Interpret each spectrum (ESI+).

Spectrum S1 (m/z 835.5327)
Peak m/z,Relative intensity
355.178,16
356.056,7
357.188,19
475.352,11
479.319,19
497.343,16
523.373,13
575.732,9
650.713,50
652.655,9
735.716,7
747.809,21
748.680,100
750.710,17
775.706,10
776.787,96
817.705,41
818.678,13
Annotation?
Tentative composition C43H80O13P+. This ion alone may not settle the call. Much of the strong signal is not assigned to this ion. It comes off at 44.2 min.

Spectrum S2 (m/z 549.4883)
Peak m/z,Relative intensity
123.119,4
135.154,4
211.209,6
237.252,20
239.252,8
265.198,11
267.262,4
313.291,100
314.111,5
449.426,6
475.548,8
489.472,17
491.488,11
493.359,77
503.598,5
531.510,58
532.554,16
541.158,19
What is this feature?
Ion formula C35H65O4+; adduct and structure open. A better scan would help confirm this. Much of the strong signal is not assigned to this ion. It comes off at 44.7 min.

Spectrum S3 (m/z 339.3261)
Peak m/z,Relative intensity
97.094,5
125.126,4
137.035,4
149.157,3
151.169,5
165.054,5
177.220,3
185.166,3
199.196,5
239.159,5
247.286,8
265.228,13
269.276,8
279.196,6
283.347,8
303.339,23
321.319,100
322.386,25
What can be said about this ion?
Tentative composition C22H43O2+. It comes off at 44.9 min.

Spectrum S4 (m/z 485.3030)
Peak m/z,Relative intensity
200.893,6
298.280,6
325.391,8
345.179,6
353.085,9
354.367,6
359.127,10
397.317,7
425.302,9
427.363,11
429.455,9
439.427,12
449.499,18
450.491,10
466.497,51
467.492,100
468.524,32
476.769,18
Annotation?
Tentative composition C28H41N2O5+. A better scan would help confirm this. It comes off at 46.1 min.

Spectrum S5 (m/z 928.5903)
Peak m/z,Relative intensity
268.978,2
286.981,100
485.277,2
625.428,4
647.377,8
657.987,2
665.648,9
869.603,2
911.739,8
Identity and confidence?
Tentative composition C49H87NO13P+. (p = 0.58). It comes off at 46.4 min.

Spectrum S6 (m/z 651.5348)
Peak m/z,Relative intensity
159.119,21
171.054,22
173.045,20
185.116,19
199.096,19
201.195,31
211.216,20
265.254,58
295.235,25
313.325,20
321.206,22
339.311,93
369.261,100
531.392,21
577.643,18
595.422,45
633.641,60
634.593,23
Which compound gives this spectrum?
Tentative composition C43H71O4+. A better scan would help confirm this. It comes off at 46.5 min.

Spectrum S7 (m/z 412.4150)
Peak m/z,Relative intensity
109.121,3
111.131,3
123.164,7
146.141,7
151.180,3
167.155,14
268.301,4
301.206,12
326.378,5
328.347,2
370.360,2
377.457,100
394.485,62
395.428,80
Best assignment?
Tentative composition C26H54NO2+. A better scan would help confirm this. Much of the strong signal is not assigned to this ion. It comes off at 46.8 min.

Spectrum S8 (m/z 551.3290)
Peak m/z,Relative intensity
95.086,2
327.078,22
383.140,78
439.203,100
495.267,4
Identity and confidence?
Tentatively bis(2,4-ditert-butylphenyl) phenyl phosphate, CC(C)(C)c1ccc(OP(=O)(Oc2ccccc2)Oc2ccc(C(C)(C)C)cc2C(C)(C)C)c(C(C)(C)C)c1 or a related isomer (C34H47O4P, [M+H]+). Class: Organic phosphoric acids and derivatives. (p = 0.52). It comes off at 46.8 min.
Peak formulas, by exact mass: 439.203: C26H32O4P+ (C8H16 lost) | 383.140: C22H24O4P+ (C12H24 lost) | 327.078: C18H16O4P+
Chance of each structure for C34H47O4P [M+H]+: bis(2,4-ditert-butylphenyl) phenyl phosphate, CC(C)(C)c1ccc(OP(=O)(Oc2ccccc2)Oc2ccc(C(C)(C)C)cc2C(C)(C)C)c(C(C)(C)C)c1 33% | other 67%

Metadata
Source: Homo sapiens
MS platform: LTQ Orbitrap Velos
Study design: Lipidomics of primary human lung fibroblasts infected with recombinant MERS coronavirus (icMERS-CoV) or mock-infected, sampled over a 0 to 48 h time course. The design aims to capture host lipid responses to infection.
This injection: time: 36 h; method: lipidomics LC-MS/MS, HSST3 column, positive mode; material: primary lung fibroblasts; treatment: mock infection (control)
Study: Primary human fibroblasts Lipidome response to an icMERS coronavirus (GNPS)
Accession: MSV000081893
